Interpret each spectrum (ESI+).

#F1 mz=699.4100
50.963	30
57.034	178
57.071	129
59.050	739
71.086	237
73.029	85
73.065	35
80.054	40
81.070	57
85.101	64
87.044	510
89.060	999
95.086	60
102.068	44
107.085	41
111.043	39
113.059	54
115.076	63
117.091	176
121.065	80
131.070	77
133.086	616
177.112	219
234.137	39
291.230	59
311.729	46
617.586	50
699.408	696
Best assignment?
Fragments with one fitting formula: 117.091 C6H13O2+, 89.060 C4H9O2+, 87.044 C4H7O2+, 73.029 C3H5O2+, 71.086 C5H11+, 59.050 C3H7O+, 57.071 C4H9+, 57.034 C3H5O+. Commonly read as 89.060 (polyethylene glycol unit), though other structures fit. Tentative formulas, best first: C40H59O10+ (score 0.70, explains 92%). The first would be C40H58O10 as [M+H]+. Retention 555 s.

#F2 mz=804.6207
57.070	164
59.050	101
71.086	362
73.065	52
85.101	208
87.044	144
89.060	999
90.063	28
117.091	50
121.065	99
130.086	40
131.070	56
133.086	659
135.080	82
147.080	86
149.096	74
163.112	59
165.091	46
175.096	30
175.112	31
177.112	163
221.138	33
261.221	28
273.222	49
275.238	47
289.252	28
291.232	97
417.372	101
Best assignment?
[M+NH4]+ of C44H82O11; a weak lead is CCCCCCCCCCCCCCCCCCc1ccc(OCCOCCOCCOCCOCCOCCOCCOCCOCCOCCO)cc1 or something close to it. Retention 555 s.
Possible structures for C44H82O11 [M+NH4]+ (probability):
- 0.32 CCCCCCCCCCCCCCCCCCc1ccc(OCCOCCOCCOCCOCCOCCOCCOCCOCCOCCO)cc1
- 0.68 other

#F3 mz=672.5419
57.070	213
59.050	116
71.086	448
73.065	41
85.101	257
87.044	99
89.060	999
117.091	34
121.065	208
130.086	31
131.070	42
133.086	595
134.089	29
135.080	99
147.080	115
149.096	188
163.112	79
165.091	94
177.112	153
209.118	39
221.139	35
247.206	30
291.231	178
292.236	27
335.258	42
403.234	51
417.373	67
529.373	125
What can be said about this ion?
[M+NH4]+ of C38H70O8; a weak lead is CCCCCCCCCCCCCCCCCCc1ccc(OCCOCCOCCOCCOCCOCCOCCO)cc1 or something close to it. Retention 556 s.
Possible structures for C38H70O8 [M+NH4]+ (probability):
- 0.26 CCCCCCCCCCCCCCCCCCc1ccc(OCCOCCOCCOCCOCCOCCOCCO)cc1
- 0.05 CCCCCCCCCOCCOCCOCCOCCOCCOCCOCCOc1ccc(CCCCCCCCC)cc1 (in silico)
- 0.69 other

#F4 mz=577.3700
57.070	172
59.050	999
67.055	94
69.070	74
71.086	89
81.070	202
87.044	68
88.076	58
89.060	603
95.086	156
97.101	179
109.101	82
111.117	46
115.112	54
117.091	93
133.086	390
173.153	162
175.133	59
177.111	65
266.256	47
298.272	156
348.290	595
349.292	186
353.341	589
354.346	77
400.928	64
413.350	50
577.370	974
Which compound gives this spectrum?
Tentative composition C31H54NaO8+. This ion alone may not settle the call. Retention 556 s.

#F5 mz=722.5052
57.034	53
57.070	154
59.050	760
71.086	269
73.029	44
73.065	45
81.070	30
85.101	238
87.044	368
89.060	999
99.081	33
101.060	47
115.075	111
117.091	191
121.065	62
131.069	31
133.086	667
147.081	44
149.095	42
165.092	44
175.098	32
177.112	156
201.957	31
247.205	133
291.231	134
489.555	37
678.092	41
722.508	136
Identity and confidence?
[M+NH4]+ of C37H68O12; a weak lead is CCCCCCCCCc1ccc(OCCOCCOCCOCCOCCOCCOCCOCCOCCOCCOCCO)cc1 or something close to it. Likely class: Phenol ethers. Retention 556 s.
Possible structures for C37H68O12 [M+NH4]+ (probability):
- 0.37 CCCCCCCCCc1ccc(OCCOCCOCCOCCOCCOCCOCCOCCOCCOCCOCCO)cc1
- 0.11 CCCCCCC(C)(C)c1ccc(OCCOCCOCCOCCOCCOCCOCCOCCOCCOCCOCCO)cc1
- 0.06 CCC(C)CCC(CC)c1ccc(OCCOCCOCCOCCOCCOCCOCCOCCOCCOCCOCCO)cc1
- 0.46 other

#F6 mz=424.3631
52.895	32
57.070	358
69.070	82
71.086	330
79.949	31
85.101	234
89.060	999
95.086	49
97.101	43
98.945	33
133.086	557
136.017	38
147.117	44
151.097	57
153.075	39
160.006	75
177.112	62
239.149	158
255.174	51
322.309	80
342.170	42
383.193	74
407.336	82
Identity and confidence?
[M+NH4]+ of C22H46O6; a weak lead is Laureth-5, CCCCCCCCCCCCOCCOCCOCCOCCOCCO or something close to it. Retention 557 s.
Possible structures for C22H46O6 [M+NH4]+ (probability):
- 0.67 Laureth-5, CCCCCCCCCCCCOCCOCCOCCOCCOCCO
- 0.07 CCCCCC(C)CCCCCOCCOCCOCCOCCOCCO
- 0.06 CCCCCCCCC(C)CCOCCOCCOCCOCCOCCO
- 0.03 CCCCCCC(C)CCCCOCCOCCOCCOCCOCCO
- 0.17 other

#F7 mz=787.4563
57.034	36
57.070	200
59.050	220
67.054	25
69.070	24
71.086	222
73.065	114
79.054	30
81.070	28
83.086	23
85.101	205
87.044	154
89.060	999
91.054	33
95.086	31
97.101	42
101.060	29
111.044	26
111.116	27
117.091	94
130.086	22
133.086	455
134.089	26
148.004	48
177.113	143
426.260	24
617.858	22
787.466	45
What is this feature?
Fragments with one fitting formula: 117.091 C6H13O2+, 89.060 C4H9O2+, 87.044 C4H7O2+, 85.101 C6H13+, 73.065 C4H9O+, 71.086 C5H11+, 59.050 C3H7O+, 57.070 C4H9+. Commonly read as 89.060 (polyethylene glycol unit), though other structures fit. Retention 557 s.

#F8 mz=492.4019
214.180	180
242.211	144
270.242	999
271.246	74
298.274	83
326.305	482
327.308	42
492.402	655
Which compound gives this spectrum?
[M+Na]+ of C28H55NO4; a weak lead is 2-[dodecanoyl(2-hydroxyethyl)amino]ethyl dodecanoate, CCCCCCCCCCCC(=O)OCCN(CCO)C(=O)CCCCCCCCCCC or something close to it. Likely class: Fatty Acyls. This ion alone may not settle the call. Retention 558 s.

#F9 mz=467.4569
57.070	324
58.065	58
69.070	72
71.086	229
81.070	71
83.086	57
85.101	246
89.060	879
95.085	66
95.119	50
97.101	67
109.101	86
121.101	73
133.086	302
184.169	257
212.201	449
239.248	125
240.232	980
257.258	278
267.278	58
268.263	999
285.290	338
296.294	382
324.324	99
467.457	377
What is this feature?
Tentative composition C29H59N2O2+. Retention 558 s.

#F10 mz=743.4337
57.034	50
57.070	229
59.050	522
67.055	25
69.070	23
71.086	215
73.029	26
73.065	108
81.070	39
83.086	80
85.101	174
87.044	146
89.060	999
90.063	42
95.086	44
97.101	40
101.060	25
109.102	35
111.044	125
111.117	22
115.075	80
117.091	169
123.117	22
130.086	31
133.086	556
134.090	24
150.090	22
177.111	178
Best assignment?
[M+K]+ of C37H68O12; a weak lead is CCCCCCCCCc1ccc(OCCOCCOCCOCCOCCOCCOCCOCCOCCOCCOCCO)cc1 or something close to it. This ion alone may not settle the call. Retention 559 s.

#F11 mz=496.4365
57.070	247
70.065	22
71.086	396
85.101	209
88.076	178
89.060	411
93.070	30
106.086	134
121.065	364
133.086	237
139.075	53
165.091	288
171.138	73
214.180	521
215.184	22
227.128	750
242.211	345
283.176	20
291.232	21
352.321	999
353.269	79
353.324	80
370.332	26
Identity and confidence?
Tentative composition C30H58NO4+. Retention 560 s.

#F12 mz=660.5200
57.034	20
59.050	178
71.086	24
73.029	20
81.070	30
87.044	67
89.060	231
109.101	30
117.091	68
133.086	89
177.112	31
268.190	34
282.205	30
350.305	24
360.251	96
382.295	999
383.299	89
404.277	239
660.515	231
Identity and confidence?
Fragments with one fitting formula: 117.091 C6H13O2+, 89.060 C4H9O2+, 87.044 C4H7O2+, 59.050 C3H7O+. Commonly read as 89.060 (polyethylene glycol unit), though other structures fit. Retention 560 s.

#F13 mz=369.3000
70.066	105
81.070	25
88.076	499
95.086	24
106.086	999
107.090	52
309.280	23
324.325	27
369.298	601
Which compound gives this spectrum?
Fragments with one fitting formula: 106.086 C4H12NO2+, 88.076 C4H10NO+, 70.066 C4H8N+. Retention 560 s.

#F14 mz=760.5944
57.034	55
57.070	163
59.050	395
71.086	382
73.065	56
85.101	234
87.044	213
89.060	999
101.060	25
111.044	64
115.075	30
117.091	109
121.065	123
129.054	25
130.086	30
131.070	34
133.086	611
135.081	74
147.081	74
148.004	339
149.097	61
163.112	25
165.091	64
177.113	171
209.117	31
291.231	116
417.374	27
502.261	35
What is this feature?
C42H82NO10+; most likely C42H78O10 as [M+NH4]+. No structure assigned. Likely class: Phenol ethers. Retention 561 s.
Possible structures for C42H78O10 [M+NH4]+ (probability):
- 0.12 CCCCCCCCCCCCCCCCCCc1ccc(OCCOCCOCCOCCOCCOCCOCCOCCOCCO)cc1
- 0.07 CCCCCCCCCc1cccc(CCCCCCCCC)c1OCCOCCOCCOCCOCCOCCOCCOCCOCCO
- 0.06 CCCCCCCCCc1ccc(OCCOCCOCCOCCOCCOCCOCCOCCOCCO)c(CCCCCCCCC)c1
- 0.75 other

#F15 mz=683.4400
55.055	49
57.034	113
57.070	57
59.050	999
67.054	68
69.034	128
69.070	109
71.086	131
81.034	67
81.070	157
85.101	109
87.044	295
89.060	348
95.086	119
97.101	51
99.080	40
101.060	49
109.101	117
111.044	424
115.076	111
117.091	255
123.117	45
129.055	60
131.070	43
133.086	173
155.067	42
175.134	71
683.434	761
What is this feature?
Fragments with one fitting formula: 117.091 C6H13O2+, 111.044 C6H7O2+, 89.060 C4H9O2+, 87.044 C4H7O2+, 81.070 C6H9+, 71.086 C5H11+, 69.034 C4H5O+, 59.050 C3H7O+. Commonly read as 89.060 (polyethylene glycol unit), though other structures fit. Retention 563 s.

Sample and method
Organism or sample type: Mus musculus
Acquired on: Q Exactive
Preparation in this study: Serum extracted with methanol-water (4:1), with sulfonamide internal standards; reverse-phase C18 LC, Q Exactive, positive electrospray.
Strain: C57BL/6N
Method: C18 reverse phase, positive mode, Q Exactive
Health: healthy
Material: serum
Treatment: control (no sleep deprivation)
Extract: methanol-water (4:1)
Project: ONR Primary - plasma
